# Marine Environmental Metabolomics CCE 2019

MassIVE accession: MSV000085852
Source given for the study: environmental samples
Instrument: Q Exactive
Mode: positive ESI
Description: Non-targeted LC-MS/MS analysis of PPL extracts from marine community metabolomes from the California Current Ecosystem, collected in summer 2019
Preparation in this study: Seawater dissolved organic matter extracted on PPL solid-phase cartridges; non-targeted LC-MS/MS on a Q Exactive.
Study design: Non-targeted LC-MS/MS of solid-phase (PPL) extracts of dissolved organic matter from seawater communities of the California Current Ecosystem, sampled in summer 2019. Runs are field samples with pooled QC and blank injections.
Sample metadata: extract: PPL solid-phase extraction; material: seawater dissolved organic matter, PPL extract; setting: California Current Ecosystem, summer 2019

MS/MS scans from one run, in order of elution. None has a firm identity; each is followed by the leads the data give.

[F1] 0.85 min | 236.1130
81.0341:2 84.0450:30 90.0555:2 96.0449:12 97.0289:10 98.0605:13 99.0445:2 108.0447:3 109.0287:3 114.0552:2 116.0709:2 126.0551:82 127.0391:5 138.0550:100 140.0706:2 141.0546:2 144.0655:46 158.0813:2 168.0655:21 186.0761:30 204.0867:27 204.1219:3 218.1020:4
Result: Likely Methyl 2-acetamido-2-deoxy-glucopyranoside, COC1OC(CO)C(O)C(O)C1NC(C)=O or a close isomer (C9H17NO6, [M+H]+).
Peak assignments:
204.0867: C8H14NO5+ loss of CH4O
186.0761: C8H12NO4+ loss of CH6O2
168.0655: C8H10NO3+ loss of CH8O3
144.0655: C6H10NO3+ loss of C3H8O3
138.0550: C7H8NO2+ loss of C2H10O4
127.0391: C6H7O3+ loss of C3H11NO3
126.0551: C6H8NO2+ loss of C3H10O4
98.0605: C5H8NO+ loss of C4H10O5
97.0289: C5H5O2+ loss of C4H13NO4
96.0449: C5H6NO+ loss of C4H12O5
84.0450: C4H6NO+ loss of C5H12O5

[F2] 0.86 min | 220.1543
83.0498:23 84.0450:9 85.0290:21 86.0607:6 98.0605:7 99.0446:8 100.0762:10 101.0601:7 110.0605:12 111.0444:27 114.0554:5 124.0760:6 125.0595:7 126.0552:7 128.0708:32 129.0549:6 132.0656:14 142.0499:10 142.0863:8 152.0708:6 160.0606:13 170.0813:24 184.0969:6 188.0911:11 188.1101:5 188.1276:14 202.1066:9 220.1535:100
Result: Fragments with one fitting formula: 132.0656 C5H10NO3+, 101.0601 C5H9O2+, 100.0762 C5H10NO+, 86.0607 C4H8NO+.

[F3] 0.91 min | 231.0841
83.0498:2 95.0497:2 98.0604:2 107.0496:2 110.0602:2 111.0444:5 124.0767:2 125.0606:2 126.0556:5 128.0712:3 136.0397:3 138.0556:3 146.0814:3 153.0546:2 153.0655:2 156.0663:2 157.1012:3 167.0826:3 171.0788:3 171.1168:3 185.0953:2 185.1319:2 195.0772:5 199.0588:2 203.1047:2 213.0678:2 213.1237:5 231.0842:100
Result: Likely formula C8H16O6 ([M+Na]+, ion C8H16NaO6+).

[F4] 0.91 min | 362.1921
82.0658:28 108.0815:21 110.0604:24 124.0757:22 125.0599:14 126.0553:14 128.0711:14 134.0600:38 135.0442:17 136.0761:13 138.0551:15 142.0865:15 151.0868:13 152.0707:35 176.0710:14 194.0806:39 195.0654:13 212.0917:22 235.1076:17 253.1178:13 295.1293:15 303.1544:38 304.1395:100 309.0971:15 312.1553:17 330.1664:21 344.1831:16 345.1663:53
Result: Precursor loses NH3 to 345.1663, H2O to 344.1831, CH4O to 330.1664. Fragments with one fitting formula: 136.0761 C8H10NO+, 128.0711 C6H10NO2+, 126.0553 C6H8NO2+, 110.0604 C6H8NO+, 108.0815 C7H10N+, 82.0658 C5H8N+.

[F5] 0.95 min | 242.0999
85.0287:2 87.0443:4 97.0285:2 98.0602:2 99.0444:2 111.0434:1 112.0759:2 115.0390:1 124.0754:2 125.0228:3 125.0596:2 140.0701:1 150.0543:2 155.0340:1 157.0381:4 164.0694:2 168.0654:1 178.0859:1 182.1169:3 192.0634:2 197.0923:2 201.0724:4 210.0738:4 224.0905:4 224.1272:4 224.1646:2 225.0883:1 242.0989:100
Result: Precursor loses H2O to 224.0905, CH4O to 210.0738. Fragments with one fitting formula: 115.0390 C5H7O3+, 112.0759 C6H10NO+, 99.0444 C5H7O2+, 98.0602 C5H8NO+, 87.0443 C4H7O2+, 85.0287 C4H5O2+.

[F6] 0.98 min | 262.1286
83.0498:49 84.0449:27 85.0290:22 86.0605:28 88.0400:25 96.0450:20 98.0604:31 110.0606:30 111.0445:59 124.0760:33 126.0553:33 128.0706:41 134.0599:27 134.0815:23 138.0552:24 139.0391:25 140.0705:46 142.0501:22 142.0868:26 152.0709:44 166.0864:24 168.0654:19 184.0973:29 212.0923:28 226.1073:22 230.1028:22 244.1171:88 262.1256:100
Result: Likely formula C11H19NO6 ([M+H]+, ion C11H20NO6+).
Peak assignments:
230.1028: C10H16NO5+ loss of CH4O
226.1073: C11H16NO4+ loss of 2 H2O
212.0923: C10H14NO4+ loss of CH6O2
184.0973: C9H14NO3+ loss of C2H6O3
168.0654: C8H10NO3+ loss of C3H10O3
166.0864: C9H12NO2+ loss of C2H8O4
152.0709: C8H10NO2+ loss of C3H10O4
142.0868: C7H12NO2+ loss of C4H8O4
142.0501: C6H8NO3+ loss of C5H12O3
140.0705: C7H10NO2+ loss of C4H10O4
139.0391: C7H7O3+ loss of C4H13NO3
138.0552: C7H8NO2+ loss of C4H12O4
134.0815: C5H12NO3+ loss of C6H8O3
134.0599: C8H8NO+ loss of C3H12O5
128.0706: C6H10NO2+ loss of C5H10O4
126.0553: C6H8NO2+ loss of C5H12O4
124.0760: C7H10NO+ loss of C4H10O5
111.0445: C6H7O2+ loss of C5H13NO4
110.0606: C6H8NO+ loss of C5H12O5
98.0604: C5H8NO+ loss of C6H12O5
96.0450: C5H6NO+ loss of C6H14O5
88.0400: C3H6NO2+ loss of C8H14O4
86.0605: C4H8NO+ loss of C7H12O5
85.0290: C4H5O2+ loss of C7H15NO4
84.0449: C4H6NO+ loss of C7H14O5
83.0498: C5H7O+ loss of C6H13NO5

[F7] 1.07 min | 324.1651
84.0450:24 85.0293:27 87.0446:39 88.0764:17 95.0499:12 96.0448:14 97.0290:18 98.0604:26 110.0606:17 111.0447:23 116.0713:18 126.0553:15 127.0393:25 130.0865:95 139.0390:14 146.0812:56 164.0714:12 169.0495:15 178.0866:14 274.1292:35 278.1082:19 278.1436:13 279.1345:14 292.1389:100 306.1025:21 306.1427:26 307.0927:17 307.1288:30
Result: Tentative composition C13H26NO8+.
Peak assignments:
274.1292: C12H20NO6+ loss of CH6O2
178.0866: C10H12NO2+ loss of C3H14O6
169.0495: C8H9O4+ loss of C5H17NO4
164.0714: C9H10NO2+ loss of C4H16O6
146.0812: C6H12NO3+ loss of C7H14O5
139.0390: C7H7O3+ loss of C6H19NO5
130.0865: C6H12NO2+ loss of C7H14O6
127.0393: C6H7O3+ loss of C7H19NO5
126.0553: C6H8NO2+ loss of C7H18O6
116.0713: C5H10NO2+
111.0447: C6H7O2+
110.0606: C6H8NO+
98.0604: C5H8NO+
97.0290: C5H5O2+
96.0448: C5H6NO+
95.0499: C6H7O+
88.0764: C4H10NO+
87.0446: C4H7O2+
85.0293: C4H5O2+
84.0450: C4H6NO+

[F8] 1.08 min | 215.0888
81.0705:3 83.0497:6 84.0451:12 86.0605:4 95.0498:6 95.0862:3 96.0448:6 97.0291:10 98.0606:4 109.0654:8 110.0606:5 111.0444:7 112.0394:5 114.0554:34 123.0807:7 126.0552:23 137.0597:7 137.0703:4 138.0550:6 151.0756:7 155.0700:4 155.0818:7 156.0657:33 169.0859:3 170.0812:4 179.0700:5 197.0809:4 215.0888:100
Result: Tentative composition C8H16NaO5+. A better scan would help confirm this.

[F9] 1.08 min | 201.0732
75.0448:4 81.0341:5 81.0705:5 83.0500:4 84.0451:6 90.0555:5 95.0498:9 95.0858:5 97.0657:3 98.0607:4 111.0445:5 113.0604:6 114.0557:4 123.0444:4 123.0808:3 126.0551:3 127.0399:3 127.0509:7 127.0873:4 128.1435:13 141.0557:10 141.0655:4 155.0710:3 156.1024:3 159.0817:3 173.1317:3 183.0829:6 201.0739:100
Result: Tentative composition C7H14NaO5+. A better scan would help confirm this.

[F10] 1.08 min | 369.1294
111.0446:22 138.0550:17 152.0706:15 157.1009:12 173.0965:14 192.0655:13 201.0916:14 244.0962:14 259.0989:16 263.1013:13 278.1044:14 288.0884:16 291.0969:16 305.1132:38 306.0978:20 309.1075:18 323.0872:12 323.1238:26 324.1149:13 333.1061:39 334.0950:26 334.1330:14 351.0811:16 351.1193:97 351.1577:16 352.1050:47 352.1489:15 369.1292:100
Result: Tentative composition C16H21N2O8+. A better scan would help confirm this.
Peak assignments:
369.1292: precursor
352.1050: C16H18NO8+ loss of NH3
351.1193: C16H19N2O7+ loss of H2O
323.1238: C15H19N2O6+ loss of CH2O2
306.0978: C15H16NO6+ loss of CH5NO2
305.1132: C15H17N2O5+ loss of CH2O2 + H2O
291.0969: C11H17NO8+•
288.0884: C15H14NO5+ loss of CH7NO3
278.1044: C14H16NO5+ loss of C2H5NO3
201.0916: C13H13O2+ loss of C3H8N2O6
192.0655: C10H10NO3+ loss of C6H11NO5
173.0965: C12H13O+ loss of C4H8N2O7
157.1009: C12H13+
152.0706: C8H10NO2+
138.0550: C7H8NO2+
111.0446: C6H7O2+

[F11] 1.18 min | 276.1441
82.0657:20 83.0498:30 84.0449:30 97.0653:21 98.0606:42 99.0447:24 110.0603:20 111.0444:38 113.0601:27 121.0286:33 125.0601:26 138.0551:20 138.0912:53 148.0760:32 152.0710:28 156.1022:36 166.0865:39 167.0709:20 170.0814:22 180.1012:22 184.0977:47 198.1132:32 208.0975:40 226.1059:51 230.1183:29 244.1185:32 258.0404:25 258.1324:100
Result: Tentative composition C12H22NO6+.
Peak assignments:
244.1185: C11H18NO5+ loss of CH4O
208.0975: C11H14NO3+ loss of CH8O3
198.1132: C10H16NO3+ loss of C2H6O3
184.0977: C9H14NO3+ loss of C3H8O3
170.0814: C8H12NO3+ loss of C4H10O3
167.0709: C9H11O3+ loss of C3H11NO3
166.0865: C9H12NO2+ loss of C3H10O4
156.1022: C8H14NO2+ loss of C4H8O4
148.0760: C9H10NO+ loss of C3H12O5
138.0912: C8H12NO+ loss of C4H10O5
138.0551: C7H8NO2+ loss of C5H14O4
125.0601: C7H9O2+ loss of C5H13NO4
121.0286: C7H5O2+ loss of C5H17NO4
113.0601: C6H9O2+ loss of C6H13NO4
111.0444: C6H7O2+ loss of C6H15NO4
110.0603: C6H8NO+ loss of C6H14O5
99.0447: C5H7O2+ loss of C7H15NO4
98.0606: C5H8NO+ loss of C7H14O5
97.0653: C6H9O+ loss of C6H13NO5
84.0449: C4H6NO+ loss of C8H16O5
83.0498: C5H7O+ loss of C7H15NO5
82.0657: C5H8N+ loss of C7H14O6

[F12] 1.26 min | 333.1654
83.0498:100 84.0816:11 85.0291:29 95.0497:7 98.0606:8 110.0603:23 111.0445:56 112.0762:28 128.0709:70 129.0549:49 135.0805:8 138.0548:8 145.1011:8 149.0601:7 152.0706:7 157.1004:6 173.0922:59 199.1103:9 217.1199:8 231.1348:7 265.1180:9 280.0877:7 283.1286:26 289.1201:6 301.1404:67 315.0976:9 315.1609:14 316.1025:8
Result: Likely formula C14H24N2O7 ([M+H]+, ion C14H25N2O7+).
Peak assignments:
301.1404: C13H21N2O6+ loss of CH4O
231.1348: C10H19N2O4+ loss of C4H6O3
217.1199: C9H17N2O4+ loss of C5H8O3
173.0922: C7H13N2O3+ loss of C7H12O4
152.0706: C8H10NO2+ loss of C6H15NO5
149.0601: C9H9O2+ loss of C5H16N2O5
145.1011: C11H13+ loss of C3H12N2O7
138.0548: C7H8NO2+ loss of C7H17NO5
135.0805: C9H11O+ loss of C5H14N2O6
129.0549: C6H9O3+
128.0709: C6H10NO2+
112.0762: C6H10NO+
111.0445: C6H7O2+
110.0603: C6H8NO+
98.0606: C5H8NO+
95.0497: C6H7O+
85.0291: C4H5O2+
84.0816: C5H10N+
83.0498: C5H7O+

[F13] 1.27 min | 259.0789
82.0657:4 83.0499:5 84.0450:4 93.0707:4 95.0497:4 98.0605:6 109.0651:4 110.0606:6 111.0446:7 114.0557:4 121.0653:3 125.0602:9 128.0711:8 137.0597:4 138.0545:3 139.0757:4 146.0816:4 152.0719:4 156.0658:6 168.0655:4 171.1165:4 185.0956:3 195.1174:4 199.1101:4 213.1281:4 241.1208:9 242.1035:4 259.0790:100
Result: Ion formula C9H16NaO7+; adduct and structure open. Another ion of the same compound would help confirm this.

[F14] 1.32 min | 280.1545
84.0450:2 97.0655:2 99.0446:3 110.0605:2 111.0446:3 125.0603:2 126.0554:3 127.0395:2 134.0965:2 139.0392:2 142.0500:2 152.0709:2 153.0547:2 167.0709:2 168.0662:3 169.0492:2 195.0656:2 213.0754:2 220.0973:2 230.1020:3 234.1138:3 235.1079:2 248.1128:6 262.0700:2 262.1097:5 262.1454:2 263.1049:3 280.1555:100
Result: Tentative composition C15H22NO4+.
Peak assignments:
280.1555: precursor
262.1454: C15H20NO3+ loss of H2O
234.1138: C13H16NO3+ loss of C2H6O
220.0973: C12H14NO3+ loss of C3H8O
195.0656: C10H11O4+ loss of C5H11N
168.0662: C8H10NO3+ loss of C7H12O
167.0709: C9H11O3+ loss of C6H11NO
153.0547: C8H9O3+ loss of C7H13NO
152.0709: C8H10NO2+ loss of C7H12O2
142.0500: C6H8NO3+ loss of C9H14O
139.0392: C7H7O3+ loss of C8H15NO
134.0965: C9H12N+ loss of C6H10O4
127.0395: C6H7O3+ loss of C9H15NO
126.0554: C6H8NO2+ loss of C9H14O2
125.0603: C7H9O2+ loss of C8H13NO2
111.0446: C6H7O2+ loss of C9H15NO2
110.0605: C6H8NO+ loss of C9H14O3
99.0446: C5H7O2+ loss of C10H15NO2
97.0655: C6H9O+ loss of C9H13NO3
84.0450: C4H6NO+ loss of C11H16O3

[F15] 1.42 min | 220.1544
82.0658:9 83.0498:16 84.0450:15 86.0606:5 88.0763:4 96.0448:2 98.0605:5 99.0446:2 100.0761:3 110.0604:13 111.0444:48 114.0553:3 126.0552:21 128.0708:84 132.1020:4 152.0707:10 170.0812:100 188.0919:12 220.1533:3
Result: Likely formula C10H21NO4 ([M+H]+, ion C10H22NO4+). Much of the strong signal is not assigned to this ion.
